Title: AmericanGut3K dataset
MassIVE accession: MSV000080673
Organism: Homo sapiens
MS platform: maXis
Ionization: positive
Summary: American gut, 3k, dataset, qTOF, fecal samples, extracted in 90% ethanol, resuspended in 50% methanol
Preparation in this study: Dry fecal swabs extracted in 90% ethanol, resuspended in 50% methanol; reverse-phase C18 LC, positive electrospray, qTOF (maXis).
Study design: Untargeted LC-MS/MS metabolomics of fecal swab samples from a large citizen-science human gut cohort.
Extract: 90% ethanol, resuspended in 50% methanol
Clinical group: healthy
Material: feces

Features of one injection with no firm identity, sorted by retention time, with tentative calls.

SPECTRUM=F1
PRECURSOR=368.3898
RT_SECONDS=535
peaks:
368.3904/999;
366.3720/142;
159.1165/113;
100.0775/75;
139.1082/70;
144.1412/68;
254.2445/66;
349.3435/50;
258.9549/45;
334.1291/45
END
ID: Best ion formula, uncertain: C24H50NO+.

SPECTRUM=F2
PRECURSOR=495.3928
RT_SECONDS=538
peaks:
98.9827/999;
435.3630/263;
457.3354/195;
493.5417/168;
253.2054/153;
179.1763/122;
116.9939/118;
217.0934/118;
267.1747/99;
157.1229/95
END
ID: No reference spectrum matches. No formula scored well. Low-mass fragments fit 157.1229 C9H17O2+.

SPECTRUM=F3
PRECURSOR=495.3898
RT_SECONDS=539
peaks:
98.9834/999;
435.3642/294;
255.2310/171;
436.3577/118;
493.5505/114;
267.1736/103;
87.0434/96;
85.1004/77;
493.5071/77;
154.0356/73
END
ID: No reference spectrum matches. No formula scored well. Low-mass fragments fit 87.0434 C4H7O2+, 85.1004 C6H13+.

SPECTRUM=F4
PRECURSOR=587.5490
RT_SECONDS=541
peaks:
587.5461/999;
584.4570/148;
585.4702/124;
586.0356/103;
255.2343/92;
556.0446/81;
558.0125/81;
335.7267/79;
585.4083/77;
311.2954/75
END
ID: Best ion formula, uncertain: C36H72N2NaO2+. This ion alone may not settle the call.

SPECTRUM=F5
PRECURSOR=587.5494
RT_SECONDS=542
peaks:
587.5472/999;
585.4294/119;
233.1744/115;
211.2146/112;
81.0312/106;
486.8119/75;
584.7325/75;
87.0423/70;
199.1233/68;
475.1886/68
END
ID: Best ion formula, uncertain: C36H72N2NaO2+. This ion alone may not settle the call.

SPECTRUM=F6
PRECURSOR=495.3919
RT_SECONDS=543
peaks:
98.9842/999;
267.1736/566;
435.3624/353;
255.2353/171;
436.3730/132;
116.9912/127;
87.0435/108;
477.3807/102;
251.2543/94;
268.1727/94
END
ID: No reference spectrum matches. No formula scored well. Neutral losses: H2O to 477.3807. Low-mass fragments fit 87.0435 C4H7O2+.

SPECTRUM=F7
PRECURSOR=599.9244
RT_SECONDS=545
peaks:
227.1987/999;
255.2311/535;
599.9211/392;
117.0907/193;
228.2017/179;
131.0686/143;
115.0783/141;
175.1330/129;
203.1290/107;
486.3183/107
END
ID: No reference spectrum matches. No formula scored well.

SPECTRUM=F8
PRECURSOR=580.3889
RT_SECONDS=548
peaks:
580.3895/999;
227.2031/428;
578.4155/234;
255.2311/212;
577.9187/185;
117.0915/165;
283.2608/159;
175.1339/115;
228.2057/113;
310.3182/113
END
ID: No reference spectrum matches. No formula scored well. Low-mass fragments fit 117.0915 C6H13O2+.

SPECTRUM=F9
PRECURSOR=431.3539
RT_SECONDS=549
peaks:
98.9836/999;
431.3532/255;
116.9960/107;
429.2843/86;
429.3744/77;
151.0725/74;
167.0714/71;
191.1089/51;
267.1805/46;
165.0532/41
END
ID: Best ion formula, uncertain: C28H47O3+. This scan alone may not settle the call. Much of the strong signal is not assigned to this ion.

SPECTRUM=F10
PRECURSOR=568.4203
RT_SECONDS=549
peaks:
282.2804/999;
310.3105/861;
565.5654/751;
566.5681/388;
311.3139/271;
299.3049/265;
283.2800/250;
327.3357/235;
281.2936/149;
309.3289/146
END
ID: Best ion formula, uncertain: C32H58NO7+. This scan alone may not settle the call. Much of the strong signal is not assigned to this ion.

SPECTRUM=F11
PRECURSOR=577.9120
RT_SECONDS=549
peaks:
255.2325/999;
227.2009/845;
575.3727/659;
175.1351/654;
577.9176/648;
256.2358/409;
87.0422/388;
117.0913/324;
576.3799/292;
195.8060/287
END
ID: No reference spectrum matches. No formula scored well. Low-mass fragments fit 117.0913 C6H13O2+.

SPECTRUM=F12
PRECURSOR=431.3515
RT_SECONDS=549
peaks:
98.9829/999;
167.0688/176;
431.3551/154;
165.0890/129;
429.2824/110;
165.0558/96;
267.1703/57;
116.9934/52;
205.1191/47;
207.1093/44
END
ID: Best ion formula, uncertain: C28H47O3+. This scan alone may not settle the call. Much of the strong signal is not assigned to this ion.

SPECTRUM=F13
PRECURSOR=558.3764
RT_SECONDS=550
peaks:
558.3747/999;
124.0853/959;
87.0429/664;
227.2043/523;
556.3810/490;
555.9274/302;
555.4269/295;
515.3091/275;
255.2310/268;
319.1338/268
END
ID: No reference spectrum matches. No formula scored well. Low-mass fragments fit 87.0429 C4H7O2+.

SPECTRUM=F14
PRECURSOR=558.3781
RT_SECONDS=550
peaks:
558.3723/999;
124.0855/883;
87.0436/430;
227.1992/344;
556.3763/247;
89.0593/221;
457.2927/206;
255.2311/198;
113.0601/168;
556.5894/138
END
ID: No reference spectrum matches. No formula scored well. Low-mass fragments fit 113.0601 C6H9O2+, 89.0593 C4H9O2+, 87.0436 C4H7O2+. Commonly read as 89.0593 (polyethylene glycol unit), though other structures fit.

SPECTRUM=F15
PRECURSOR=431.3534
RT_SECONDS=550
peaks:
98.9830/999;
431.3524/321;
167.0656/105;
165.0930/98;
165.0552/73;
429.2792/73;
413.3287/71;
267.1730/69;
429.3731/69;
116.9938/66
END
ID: Best ion formula, uncertain: C28H47O3+. This scan alone may not settle the call. Much of the strong signal is not assigned to this ion.

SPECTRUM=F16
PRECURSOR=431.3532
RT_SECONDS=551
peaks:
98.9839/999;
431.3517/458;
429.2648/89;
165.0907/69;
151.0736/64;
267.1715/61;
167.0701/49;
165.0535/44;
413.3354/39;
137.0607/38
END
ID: Best ion formula, uncertain: C28H47O3+. This scan alone may not settle the call. Much of the strong signal is not assigned to this ion.

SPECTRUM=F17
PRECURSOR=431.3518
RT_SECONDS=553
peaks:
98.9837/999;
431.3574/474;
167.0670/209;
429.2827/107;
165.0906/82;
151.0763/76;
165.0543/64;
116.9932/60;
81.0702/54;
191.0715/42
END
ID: The ion is C28H47O3+. This scan alone may not settle the call. Much of the strong signal is not assigned to this ion.

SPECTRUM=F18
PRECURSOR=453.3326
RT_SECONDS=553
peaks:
453.3358/999 <C23H50O6P+ (precursor)>;
187.0366/912 <C4H12O6P+>;
98.9839/469 <H4O4P+>;
188.0384/253;
246.1488/84;
436.4483/80;
436.3628/77;
99.0820/73;
268.1801/73;
116.9919/61
END
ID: Best ion formula, uncertain: C23H50O6P+. This scan alone may not settle the call.
Possible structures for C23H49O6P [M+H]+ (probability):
- 8% 2,3-dihydroxypropyl icosyl hydrogen phosphate, CCCCCCCCCCCCCCCCCCCCOP(=O)(O)OCC(O)CO
- 3% CC(C)(CCCCCO)CCCCOCCCCC(C)(C)CCCCOP(=O)(O)O
- 89% none of these

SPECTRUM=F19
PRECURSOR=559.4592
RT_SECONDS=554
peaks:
227.1997/999 <C14H27O2+>;
124.0878/284;
228.1988/189;
556.3803/173;
557.3867/125;
203.1270/118 <C10H19O4+>;
344.2032/92;
436.3633/83;
87.0442/80 <C4H7O2+>;
117.0855/76
END
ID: Best ion formula, uncertain: C32H63O7+. This scan alone may not settle the call.
Possible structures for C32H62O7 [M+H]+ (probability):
- 14% CCCCCCCCCCCC(=O)OCCOCCOCCOCCOC(=O)CCCCCCCCCCC
- 86% none of these

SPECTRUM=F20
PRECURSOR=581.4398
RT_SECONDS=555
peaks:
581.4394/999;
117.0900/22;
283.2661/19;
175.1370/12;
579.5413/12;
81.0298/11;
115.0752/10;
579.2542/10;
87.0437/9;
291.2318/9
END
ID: Best ion formula, uncertain: C32H62NaO7+. This scan alone may not settle the call.

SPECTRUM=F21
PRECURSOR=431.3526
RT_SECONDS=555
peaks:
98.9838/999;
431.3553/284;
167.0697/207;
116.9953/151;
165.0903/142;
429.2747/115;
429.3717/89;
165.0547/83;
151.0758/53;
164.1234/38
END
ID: Best ion formula, uncertain: C28H47O3+. This scan alone may not settle the call. Much of the strong signal is not assigned to this ion.

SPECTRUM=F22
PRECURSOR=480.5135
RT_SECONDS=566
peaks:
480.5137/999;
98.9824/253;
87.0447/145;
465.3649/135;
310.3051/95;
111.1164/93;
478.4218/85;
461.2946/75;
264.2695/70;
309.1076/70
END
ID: Best ion formula, uncertain: C32H66NO+. This scan alone may not settle the call.

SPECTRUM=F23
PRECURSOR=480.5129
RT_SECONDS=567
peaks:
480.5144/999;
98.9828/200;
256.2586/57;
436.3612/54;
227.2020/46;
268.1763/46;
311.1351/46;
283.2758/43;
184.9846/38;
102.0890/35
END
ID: Best ion formula, uncertain: C32H66NO+. This scan alone may not settle the call.

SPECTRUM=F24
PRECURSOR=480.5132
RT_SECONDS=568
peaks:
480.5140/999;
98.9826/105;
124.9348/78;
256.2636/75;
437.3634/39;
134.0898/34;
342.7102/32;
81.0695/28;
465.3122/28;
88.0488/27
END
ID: Best ion formula, uncertain: C32H66NO+. This scan alone may not settle the call.

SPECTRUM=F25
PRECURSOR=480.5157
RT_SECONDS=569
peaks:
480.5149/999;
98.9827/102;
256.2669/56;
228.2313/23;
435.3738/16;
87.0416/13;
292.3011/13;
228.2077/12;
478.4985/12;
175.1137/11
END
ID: Best ion formula, uncertain: C32H66NO+. This scan alone may not settle the call.

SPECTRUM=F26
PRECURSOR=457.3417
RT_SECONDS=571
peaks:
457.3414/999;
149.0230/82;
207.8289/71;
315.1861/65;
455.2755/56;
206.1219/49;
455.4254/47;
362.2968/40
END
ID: Best ion formula, uncertain: C28H45N2O3+. This scan alone may not settle the call.

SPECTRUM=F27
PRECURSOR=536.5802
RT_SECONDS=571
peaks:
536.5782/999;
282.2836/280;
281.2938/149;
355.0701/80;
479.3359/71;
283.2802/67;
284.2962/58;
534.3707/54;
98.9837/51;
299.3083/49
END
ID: Best ion formula, uncertain: C36H74NO+. This scan alone may not settle the call.

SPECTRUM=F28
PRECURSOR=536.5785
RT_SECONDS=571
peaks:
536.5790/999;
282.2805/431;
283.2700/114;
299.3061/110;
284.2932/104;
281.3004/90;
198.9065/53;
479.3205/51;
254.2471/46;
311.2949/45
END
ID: Best ion formula, uncertain: C36H74NO+. This scan alone may not settle the call.

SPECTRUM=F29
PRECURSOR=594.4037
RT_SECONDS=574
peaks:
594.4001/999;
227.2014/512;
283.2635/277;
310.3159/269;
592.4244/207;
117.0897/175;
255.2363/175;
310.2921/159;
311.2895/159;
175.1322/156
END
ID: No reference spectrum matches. No formula scored well.

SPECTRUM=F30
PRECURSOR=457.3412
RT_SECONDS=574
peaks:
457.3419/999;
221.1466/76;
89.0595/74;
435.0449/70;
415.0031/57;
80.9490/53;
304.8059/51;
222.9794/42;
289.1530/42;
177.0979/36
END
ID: Best ion formula, uncertain: C28H45N2O3+. This scan alone may not settle the call.
